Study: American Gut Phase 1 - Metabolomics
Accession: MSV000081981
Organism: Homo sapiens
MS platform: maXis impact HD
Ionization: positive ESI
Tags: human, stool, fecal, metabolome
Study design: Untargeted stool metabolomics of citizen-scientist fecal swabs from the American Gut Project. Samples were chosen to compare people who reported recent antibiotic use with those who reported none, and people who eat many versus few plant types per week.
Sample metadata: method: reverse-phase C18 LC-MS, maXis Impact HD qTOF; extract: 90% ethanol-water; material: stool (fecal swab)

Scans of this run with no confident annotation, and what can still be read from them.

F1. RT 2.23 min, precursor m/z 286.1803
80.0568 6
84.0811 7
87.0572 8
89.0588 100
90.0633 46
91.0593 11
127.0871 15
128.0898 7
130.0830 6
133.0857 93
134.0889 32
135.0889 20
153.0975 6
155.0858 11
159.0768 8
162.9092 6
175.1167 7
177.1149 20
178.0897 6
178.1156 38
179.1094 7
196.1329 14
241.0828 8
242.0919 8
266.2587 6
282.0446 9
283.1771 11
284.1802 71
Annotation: Small ions: 155.0858 C12H11+, 89.0588 C4H9O2+, 84.0811 C5H10N+. Possible markers: 89.0588 (polyethylene glycol unit).

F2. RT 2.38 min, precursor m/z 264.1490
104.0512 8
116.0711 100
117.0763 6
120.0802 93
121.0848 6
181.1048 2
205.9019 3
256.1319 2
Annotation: Small ions: 120.0802 C8H10N+, 116.0711 C5H10NO2+. Possible markers: 120.0802 (phenylalanine immonium).

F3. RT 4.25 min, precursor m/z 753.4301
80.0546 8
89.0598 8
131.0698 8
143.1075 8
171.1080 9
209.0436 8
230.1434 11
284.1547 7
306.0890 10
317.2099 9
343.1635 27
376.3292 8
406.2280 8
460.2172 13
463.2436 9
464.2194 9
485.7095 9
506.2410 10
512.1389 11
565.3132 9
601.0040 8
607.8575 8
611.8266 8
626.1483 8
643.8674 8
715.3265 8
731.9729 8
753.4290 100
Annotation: Small ions: 143.1075 C8H15O2+, 89.0598 C4H9O2+. Possible markers: 89.0598 (polyethylene glycol unit).

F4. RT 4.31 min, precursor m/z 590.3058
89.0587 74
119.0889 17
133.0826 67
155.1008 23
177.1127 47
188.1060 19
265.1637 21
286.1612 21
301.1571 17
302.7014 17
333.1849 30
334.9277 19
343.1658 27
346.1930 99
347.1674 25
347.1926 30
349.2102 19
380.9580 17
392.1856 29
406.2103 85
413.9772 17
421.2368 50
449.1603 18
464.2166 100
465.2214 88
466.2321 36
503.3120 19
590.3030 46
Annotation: Ion formula probably C33H41N4O6+. The selected precursor is its M+1 isotope peak.
